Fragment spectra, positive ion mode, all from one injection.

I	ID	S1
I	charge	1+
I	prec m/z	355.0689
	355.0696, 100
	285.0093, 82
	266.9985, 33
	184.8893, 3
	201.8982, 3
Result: Likely siloxane background ion. (p = 0.95). RT 11 s.

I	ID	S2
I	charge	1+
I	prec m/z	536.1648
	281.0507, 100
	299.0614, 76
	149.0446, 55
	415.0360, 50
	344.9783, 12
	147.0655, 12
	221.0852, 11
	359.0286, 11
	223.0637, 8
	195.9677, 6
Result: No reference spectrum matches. No confident formula. Fragments with one fitting formula: 149.0446 C5H9O5+, 147.0655 C6H11O4+. RT 19 s.

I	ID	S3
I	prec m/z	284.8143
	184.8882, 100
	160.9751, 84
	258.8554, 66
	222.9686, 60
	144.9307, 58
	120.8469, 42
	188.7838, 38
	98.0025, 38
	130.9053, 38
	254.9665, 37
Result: Likely inorganic or metal-containing ion. (p = 0.65). RT 27 s.

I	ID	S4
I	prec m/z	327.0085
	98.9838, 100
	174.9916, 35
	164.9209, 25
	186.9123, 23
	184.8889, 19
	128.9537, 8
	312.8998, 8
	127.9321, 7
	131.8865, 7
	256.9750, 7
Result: Tentative composition C9H19Cl3O4P+. (p = 0.57). RT 32 s.
Possible structures for C9H18Cl3O4P [M+H]+ (probability): Tris(1-chloro-2-propyl)phosphate, CC(CCl)OP(=O)(OC(C)CCl)OC(C)CCl: 0.20; not listed: 0.80

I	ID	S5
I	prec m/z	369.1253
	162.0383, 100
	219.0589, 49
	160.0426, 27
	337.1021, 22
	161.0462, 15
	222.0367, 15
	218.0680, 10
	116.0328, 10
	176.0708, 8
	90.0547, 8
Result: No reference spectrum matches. No confident formula. Fragments with one fitting formula: 90.0547 C3H8NO2+. RT 166 s.

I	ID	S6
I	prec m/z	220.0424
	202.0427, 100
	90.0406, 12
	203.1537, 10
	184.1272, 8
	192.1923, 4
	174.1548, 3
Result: Tentative composition C11H10NO2S+. A better scan would help confirm this. Much of the strong signal is not assigned to this ion. RT 175 s.

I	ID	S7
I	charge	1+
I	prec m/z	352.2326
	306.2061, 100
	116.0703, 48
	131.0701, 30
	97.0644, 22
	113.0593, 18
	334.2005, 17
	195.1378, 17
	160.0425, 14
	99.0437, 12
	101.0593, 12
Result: The ion is C16H34NO7+. A better scan would help confirm this. RT 178 s.

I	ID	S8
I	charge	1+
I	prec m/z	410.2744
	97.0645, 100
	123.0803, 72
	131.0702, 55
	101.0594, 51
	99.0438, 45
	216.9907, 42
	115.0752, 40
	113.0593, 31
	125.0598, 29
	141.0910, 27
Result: Likely formula C19H36O8 ([M+NH4]+, ion C19H40NO8+). (p = 0.88). RT 181 s.
Peak assignments: m/z 97.0645 C6H9O+; m/z 99.0438 C5H7O2+; m/z 101.0594 C5H9O2+; m/z 113.0593 C6H9O2+; m/z 115.0752 C6H11O2+; m/z 123.0803 C8H11O+; m/z 125.0598 C7H9O2+; m/z 131.0702 C6H11O3+; m/z 141.0910 C8H13O2+

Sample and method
Sample origin: Homo sapiens
Acquired on: LTQ Orbitrap Velos
Material: primary lung fibroblasts
Treatment: icMERS-CoV infection
Time: 36 h
Method: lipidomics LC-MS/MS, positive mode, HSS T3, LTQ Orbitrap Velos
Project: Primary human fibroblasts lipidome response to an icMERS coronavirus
